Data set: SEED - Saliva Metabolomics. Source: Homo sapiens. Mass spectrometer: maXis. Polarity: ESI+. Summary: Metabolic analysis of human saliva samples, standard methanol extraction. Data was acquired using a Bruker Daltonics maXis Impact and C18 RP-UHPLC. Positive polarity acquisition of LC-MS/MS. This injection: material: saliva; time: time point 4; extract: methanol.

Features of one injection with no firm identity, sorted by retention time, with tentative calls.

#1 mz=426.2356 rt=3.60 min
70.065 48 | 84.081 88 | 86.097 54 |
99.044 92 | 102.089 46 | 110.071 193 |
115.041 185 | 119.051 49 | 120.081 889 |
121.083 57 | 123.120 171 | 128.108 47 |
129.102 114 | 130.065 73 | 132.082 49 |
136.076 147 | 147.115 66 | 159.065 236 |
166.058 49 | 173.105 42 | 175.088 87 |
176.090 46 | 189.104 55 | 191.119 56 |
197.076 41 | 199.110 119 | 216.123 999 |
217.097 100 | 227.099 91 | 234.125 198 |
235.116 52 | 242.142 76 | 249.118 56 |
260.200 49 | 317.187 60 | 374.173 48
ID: By mass alone: 86.097 C5H12N+, 84.081 C5H10N+.

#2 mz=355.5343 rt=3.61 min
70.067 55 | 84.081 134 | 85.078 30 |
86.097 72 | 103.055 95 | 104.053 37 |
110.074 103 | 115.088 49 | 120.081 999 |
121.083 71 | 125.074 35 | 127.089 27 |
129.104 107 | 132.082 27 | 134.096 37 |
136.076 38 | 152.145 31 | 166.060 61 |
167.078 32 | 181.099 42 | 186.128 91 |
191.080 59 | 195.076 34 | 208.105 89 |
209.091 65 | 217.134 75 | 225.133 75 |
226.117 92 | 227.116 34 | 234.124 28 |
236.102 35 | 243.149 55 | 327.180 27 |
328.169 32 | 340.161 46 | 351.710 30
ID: By mass alone: 86.097 C5H12N+, 84.081 C5H10N+.

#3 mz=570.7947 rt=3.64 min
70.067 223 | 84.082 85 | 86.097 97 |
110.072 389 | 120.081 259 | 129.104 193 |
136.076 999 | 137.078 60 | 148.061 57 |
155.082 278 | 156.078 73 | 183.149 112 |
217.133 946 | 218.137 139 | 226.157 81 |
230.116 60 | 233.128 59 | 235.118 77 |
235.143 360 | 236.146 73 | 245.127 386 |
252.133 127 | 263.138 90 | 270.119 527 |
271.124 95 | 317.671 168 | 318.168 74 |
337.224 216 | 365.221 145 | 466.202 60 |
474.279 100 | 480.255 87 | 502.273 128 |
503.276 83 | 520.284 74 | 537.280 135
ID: By mass alone: 86.097 C5H12N+, 84.082 C5H10N+, 70.067 C4H8N+.

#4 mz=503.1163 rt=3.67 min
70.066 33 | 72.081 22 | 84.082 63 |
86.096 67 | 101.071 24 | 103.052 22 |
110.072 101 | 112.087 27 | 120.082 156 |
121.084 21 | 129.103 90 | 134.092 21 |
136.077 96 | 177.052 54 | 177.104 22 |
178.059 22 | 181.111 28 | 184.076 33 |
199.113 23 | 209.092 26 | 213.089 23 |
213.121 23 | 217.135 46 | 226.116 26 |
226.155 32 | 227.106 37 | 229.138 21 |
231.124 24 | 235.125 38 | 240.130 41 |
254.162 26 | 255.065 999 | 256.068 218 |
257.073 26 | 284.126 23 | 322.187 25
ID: By mass alone: 120.082 C8H10N+, 86.096 C5H12N+, 84.082 C5H10N+.

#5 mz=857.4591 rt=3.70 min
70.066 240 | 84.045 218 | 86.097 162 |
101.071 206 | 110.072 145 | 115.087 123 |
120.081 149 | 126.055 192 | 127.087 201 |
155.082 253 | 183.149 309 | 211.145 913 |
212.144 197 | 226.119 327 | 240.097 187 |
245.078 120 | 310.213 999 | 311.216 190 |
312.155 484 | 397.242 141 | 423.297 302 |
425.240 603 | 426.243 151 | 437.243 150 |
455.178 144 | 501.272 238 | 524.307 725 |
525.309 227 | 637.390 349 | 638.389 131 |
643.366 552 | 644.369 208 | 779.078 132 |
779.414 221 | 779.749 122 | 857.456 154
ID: Precursor loses C6H6 to 779.414. By mass alone: 115.087 C5H11N2O+, 101.071 C4H9N2O+, 86.097 C5H12N+, 70.066 C4H8N+.

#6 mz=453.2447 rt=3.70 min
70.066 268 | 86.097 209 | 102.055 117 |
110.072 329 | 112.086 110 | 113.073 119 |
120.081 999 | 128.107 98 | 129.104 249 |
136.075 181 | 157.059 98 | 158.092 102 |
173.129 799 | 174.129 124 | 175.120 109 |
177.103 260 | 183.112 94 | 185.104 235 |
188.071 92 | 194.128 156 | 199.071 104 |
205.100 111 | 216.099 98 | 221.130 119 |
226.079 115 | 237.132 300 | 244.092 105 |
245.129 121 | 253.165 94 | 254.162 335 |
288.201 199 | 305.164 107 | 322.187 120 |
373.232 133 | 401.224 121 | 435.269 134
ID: By mass alone: 113.073 C5H9N2O+, 102.055 C4H8NO2+, 86.097 C5H12N+, 70.066 C4H8N+.

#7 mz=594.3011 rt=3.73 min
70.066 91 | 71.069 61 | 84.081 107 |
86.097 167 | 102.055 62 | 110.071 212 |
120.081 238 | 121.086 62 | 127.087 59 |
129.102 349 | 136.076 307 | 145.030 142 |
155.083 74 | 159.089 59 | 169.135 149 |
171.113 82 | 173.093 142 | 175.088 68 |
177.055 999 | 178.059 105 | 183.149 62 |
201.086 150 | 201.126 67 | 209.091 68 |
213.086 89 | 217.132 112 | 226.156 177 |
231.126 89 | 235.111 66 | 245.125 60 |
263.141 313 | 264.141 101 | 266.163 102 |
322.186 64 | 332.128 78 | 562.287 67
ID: By mass alone: 102.055 C4H8NO2+, 86.097 C5H12N+, 84.081 C5H10N+, 70.066 C4H8N+.

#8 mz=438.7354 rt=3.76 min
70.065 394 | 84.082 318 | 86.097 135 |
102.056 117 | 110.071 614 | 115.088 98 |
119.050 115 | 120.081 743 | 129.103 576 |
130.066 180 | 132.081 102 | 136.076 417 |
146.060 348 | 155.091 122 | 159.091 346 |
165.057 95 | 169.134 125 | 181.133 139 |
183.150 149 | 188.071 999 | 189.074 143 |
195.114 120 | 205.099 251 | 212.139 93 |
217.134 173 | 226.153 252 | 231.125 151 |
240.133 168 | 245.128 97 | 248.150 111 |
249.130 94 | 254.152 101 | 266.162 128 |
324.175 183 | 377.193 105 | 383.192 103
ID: By mass alone: 115.088 C5H11N2O+, 102.056 C4H8NO2+, 86.097 C5H12N+, 84.082 C5H10N+, 70.065 C4H8N+.

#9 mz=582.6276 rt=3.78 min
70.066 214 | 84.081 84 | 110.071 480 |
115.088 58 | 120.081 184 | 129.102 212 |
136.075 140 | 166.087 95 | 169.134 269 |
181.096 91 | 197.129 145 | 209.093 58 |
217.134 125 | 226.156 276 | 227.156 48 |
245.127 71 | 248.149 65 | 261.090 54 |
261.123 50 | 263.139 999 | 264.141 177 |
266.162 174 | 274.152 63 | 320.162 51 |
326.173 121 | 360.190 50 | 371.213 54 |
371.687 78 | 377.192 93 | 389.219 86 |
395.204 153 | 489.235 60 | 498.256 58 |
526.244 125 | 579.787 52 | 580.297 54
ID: By mass alone: 115.088 C5H11N2O+, 84.081 C5H10N+, 70.066 C4H8N+.

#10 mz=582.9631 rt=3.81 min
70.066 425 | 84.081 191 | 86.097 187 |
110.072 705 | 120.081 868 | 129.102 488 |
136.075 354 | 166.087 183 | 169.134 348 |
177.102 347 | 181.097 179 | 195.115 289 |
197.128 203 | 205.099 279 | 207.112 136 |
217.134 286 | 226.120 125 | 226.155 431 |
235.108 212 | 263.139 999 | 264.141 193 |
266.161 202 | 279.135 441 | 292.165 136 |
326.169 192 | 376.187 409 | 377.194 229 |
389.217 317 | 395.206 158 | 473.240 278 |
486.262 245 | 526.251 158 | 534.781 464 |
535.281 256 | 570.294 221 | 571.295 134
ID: By mass alone: 86.097 C5H12N+, 84.081 C5H10N+, 70.066 C4H8N+.

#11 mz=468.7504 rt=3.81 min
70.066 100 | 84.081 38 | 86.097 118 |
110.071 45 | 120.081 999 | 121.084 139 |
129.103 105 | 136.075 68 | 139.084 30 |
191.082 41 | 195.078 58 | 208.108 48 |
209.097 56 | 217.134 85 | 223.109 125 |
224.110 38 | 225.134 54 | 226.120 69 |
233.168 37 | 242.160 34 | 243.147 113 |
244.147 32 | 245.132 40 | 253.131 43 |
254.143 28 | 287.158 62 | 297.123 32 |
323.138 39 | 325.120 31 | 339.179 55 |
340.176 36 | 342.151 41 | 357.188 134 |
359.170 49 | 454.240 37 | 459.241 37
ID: By mass alone: 86.097 C5H12N+, 70.066 C4H8N+.

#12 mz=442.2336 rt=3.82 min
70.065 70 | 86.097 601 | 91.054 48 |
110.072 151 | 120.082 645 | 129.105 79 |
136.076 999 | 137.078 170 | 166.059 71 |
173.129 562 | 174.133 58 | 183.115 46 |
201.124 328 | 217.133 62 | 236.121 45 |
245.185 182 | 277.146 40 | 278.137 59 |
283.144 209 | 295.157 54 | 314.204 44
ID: Likely formula C24H31N3O5 ([M+H]+, ion C24H32N3O5+). Estimated probability 0.88.
Structure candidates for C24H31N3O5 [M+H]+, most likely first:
  Tyr-Phe-Leu, CC(C)CC(NC(=O)C(Cc1ccccc1)NC(=O)C(N)Cc1ccc(O)cc1)C(=O)O: 14%
  Phe-Tyr-Ile, CCC(C)C(NC(=O)C(Cc1ccc(O)cc1)NC(=O)C(N)Cc1ccccc1)C(=O)O: 10%
  Tyr-Phe-Ile, CCC(C)C(NC(=O)C(Cc1ccccc1)NC(=O)C(N)Cc1ccc(O)cc1)C(=O)O: 10%
  Phe-Tyr-Leu, CC(C)CC(NC(=O)C(Cc1ccc(O)cc1)NC(=O)C(N)Cc1ccccc1)C(=O)O: 9%
  Phe-Ile-Tyr, CCC(C)C(NC(=O)C(N)Cc1ccccc1)C(=O)NC(Cc1ccc(O)cc1)C(=O)O: 5%
  something else: 52%
Fragment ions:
  295.157: C16H23O5+
  283.144: C17H19N2O2+
  278.137: C15H20NO4+
  277.146: C16H21O4+
  245.185: C12H25N2O3+
  217.133: C13H17N2O+
  201.124: C9H17N2O3+
  183.115: C9H15N2O2+
  173.129: C8H17N2O2+
  136.076: C8H10NO+
  120.082: C8H10N+
  110.072: C5H8N3+
  91.054: C7H7+
  86.097: C5H12N+
  70.065: C4H8N+

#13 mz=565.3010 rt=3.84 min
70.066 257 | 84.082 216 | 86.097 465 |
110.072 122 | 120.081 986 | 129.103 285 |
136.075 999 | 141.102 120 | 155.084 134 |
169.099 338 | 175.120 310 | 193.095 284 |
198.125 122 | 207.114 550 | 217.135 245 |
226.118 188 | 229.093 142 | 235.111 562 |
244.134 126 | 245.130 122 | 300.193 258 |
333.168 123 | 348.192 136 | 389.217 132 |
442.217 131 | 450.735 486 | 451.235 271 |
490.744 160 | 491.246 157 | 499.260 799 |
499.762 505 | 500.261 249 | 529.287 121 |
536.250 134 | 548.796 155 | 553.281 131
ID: By mass alone: 86.097 C5H12N+, 84.082 C5H10N+, 70.066 C4H8N+.

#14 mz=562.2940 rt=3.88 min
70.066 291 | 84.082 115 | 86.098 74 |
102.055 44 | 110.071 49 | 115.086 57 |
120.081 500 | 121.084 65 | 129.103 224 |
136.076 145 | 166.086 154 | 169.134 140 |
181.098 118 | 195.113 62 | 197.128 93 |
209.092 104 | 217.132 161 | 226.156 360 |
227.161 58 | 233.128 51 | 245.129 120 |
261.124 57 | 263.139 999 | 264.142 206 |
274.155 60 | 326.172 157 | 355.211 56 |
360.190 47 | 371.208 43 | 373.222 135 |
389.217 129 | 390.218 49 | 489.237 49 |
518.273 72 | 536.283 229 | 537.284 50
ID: By mass alone: 115.086 C5H11N2O+, 86.098 C5H12N+, 84.082 C5H10N+, 70.066 C4H8N+.

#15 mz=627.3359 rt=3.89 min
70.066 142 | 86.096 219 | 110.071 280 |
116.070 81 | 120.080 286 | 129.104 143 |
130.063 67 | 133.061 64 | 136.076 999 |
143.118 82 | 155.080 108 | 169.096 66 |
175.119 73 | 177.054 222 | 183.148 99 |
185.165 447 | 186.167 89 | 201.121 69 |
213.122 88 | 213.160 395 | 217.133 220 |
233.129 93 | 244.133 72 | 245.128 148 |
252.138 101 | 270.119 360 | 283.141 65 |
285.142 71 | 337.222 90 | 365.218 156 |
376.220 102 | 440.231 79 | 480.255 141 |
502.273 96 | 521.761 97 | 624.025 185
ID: By mass alone: 116.070 C5H10NO2+, 86.096 C5H12N+, 70.066 C4H8N+.
